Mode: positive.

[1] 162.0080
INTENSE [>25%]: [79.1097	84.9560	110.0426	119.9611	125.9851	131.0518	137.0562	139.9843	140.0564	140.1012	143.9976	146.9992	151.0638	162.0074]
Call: Neutral losses: H2O to 143.9976, C3H6 to 119.9611. No formula scored well. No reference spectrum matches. tR 238 s.

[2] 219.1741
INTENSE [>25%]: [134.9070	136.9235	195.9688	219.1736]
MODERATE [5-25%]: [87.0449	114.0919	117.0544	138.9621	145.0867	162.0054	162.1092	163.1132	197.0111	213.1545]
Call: Best ion formula, uncertain: C15H23O+. This scan alone may not settle the call. Some main peaks are unassigned, so the spectrum may be mixed. tR 250 s.

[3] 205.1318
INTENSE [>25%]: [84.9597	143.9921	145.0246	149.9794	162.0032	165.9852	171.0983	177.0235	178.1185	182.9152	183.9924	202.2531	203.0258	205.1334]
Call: Composition C10H18N2NaO+; not identified further. Another ion of the same compound would help confirm this. Some main peaks are unassigned, so the spectrum may be mixed. tR 206 s.

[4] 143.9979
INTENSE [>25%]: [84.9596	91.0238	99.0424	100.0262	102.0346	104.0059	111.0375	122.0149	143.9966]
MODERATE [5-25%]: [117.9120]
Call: Reads as inorganic or metal-containing ion. This scan alone may not settle the call. tR 224 s.

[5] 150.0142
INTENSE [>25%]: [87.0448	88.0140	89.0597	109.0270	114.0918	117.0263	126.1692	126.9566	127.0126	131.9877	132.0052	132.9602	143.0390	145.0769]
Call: No formula scored well. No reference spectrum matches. tR 114 s.

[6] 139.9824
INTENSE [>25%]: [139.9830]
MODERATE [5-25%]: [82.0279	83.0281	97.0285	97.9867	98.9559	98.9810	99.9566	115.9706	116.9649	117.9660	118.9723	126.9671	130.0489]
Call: No formula scored well. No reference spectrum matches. tR 131 s.

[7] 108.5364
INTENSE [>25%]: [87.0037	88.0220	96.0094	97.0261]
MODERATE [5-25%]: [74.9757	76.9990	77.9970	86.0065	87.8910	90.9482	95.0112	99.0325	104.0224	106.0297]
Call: No formula scored well. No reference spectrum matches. tR 54 s.

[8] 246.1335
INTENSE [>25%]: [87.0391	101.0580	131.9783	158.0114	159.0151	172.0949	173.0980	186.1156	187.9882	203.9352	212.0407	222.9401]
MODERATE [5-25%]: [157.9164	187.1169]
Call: Best ion formula, uncertain: C11H20NO5+. This scan alone may not settle the call. Some main peaks are unassigned, so the spectrum may be mixed. tR 172 s.

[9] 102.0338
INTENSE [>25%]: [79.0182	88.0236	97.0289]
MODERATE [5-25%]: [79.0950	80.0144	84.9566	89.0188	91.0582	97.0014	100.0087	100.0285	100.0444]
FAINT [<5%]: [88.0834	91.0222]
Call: No formula scored well. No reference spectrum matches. tR 214 s.

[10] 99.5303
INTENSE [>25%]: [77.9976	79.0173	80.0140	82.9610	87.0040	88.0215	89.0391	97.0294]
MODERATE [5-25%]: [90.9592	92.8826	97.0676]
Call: No formula scored well. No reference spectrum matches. tR 184 s.

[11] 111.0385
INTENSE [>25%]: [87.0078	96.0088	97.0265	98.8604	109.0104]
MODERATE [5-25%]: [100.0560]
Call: No formula scored well. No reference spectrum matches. tR 69 s.

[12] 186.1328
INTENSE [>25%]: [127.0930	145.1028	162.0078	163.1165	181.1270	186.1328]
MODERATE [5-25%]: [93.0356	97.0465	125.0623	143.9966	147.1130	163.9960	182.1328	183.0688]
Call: No formula scored well. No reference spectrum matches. tR 212 s.

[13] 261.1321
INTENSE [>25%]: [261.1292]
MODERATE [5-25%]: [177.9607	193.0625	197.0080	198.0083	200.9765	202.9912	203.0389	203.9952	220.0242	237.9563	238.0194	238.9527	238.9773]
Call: No formula scored well. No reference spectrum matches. tR 178 s.

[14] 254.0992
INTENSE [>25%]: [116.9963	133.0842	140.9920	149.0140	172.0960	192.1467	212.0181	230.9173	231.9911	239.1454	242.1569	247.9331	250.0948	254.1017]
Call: Best ion formula, uncertain: C10H17NNaO5+. Another ion of the same compound would help confirm this. Some main peaks are unassigned, so the spectrum may be mixed. tR 107 s.

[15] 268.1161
INTENSE [>25%]: [101.0608 [C5H9O2+]	186.1134 [C9H16NO3+ (C2H3NaO2 lost)]	268.1165 [C11H19NNaO5+ (precursor)]]
MODERATE [5-25%]: [87.0441 [C4H7O2+]	129.1275 [C8H17O+]	142.9937	172.0959	186.1446	187.1235	188.9217	208.0937 [C9H15NNaO3+ (C2H4O2 lost)]	226.1083 [C11H16NO4+ (H3NaO lost)]	239.1340	245.1046]
Call: Best ion formula, uncertain: C11H19NNaO5+. tR 170 s.
Possible structures for C11H19NO5 [M+Na]+ (probability): CC(=O)OCCCN(CCOC(C)=O)C(C)=O (in silico) (0.11); something else (0.89)

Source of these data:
Mass spectrometer: maXis
This injection: method: C18 reversed-phase, positive mode, maXis; run type: blank
Study: Skin of the Hadza - C18-LC-MS/MS Positive Polarity
